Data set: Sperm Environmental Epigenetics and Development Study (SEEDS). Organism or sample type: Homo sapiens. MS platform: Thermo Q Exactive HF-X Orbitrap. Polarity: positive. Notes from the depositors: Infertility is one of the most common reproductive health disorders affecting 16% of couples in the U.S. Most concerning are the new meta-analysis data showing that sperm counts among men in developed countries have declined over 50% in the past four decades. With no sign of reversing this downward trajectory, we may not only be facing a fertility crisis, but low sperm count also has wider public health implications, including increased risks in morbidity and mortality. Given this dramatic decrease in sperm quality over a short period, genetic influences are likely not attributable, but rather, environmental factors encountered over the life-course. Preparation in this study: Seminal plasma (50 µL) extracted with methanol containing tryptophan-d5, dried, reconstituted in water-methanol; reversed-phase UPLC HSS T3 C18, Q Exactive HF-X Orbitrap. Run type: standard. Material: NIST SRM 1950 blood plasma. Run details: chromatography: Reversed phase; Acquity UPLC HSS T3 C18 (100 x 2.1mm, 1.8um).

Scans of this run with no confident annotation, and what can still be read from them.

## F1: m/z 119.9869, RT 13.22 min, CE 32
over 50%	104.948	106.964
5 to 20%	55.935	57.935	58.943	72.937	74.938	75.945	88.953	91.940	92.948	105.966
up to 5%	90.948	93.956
Likely inorganic or metal-containing ion. Confidence 0.80. The spectrum may be mixed.

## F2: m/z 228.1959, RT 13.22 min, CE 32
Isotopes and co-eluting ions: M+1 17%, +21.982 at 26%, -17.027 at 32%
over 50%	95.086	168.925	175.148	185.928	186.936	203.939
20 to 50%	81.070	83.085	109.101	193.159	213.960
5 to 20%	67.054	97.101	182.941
Composition C13H26NO2+; not identified further. Much of the strong signal is not assigned to this ion.

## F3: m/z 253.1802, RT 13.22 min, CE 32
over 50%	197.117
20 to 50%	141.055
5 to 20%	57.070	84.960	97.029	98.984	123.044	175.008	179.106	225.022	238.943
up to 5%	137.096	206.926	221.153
Best ion formula, uncertain: C15H25O3+. Confidence 0.66. The spectrum may be mixed.
Fragment ions: m/z 57.070 C4H9+; m/z 97.029 C5H5O2+; m/z 123.044 C7H7O2+; m/z 137.096 C9H13O+; m/z 141.055 C7H9O3+; m/z 179.106 C11H15O2+ loss of C4H10O; m/z 197.117 C11H17O3+ loss of C4H8; m/z 221.153 C14H21O2+ loss of CH4O

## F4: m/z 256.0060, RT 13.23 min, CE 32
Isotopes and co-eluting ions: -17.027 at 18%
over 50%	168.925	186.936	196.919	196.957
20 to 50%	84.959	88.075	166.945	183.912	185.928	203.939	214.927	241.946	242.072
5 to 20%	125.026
Likely inorganic or metal-containing ion. Confidence 0.80.

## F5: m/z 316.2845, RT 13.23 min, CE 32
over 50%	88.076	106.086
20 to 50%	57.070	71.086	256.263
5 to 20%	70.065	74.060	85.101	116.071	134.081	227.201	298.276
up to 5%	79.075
C18H38NO3+; most likely C18H37NO3 as [M+H]+. No structure assigned. Confidence 0.70. The spectrum may be mixed.
Possible structures for C18H37NO3 [M+H]+ (probability): 0.25 N,N-bis(2-hydroxyethyl)tetradecanamide, CCCCCCCCCCCCCC(=O)N(CCO)CCO; 0.75 not listed
Fragment ions: m/z 57.070 C4H9+; m/z 70.065 C4H8N+; m/z 71.086 C5H11+; m/z 74.060 C3H8NO+; m/z 85.101 C6H13+; m/z 88.076 C4H10NO+; m/z 106.086 C4H12NO2+; m/z 116.071 C5H10NO2+; m/z 134.081 C5H12NO3+; m/z 227.201 C14H27O2+ loss of C4H11NO; m/z 256.263 C16H34NO+ loss of C2H4O2

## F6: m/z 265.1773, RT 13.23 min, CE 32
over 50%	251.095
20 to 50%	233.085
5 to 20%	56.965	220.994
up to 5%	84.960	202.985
Best ion formula, uncertain: C14H26NaO3+. Another ion of the same compound would help confirm this. Much of the strong signal is not assigned to this ion. The spectrum may be mixed.

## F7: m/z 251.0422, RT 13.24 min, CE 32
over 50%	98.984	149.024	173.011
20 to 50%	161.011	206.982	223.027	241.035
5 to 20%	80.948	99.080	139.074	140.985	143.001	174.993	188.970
By mass alone: 99.080 C6H11O+. The spectrum may be mixed.

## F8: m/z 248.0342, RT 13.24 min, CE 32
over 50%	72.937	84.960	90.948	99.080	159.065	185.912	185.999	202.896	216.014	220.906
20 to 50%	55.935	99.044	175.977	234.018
Likely inorganic or metal-containing ion. Confidence 0.80. The spectrum may be mixed.
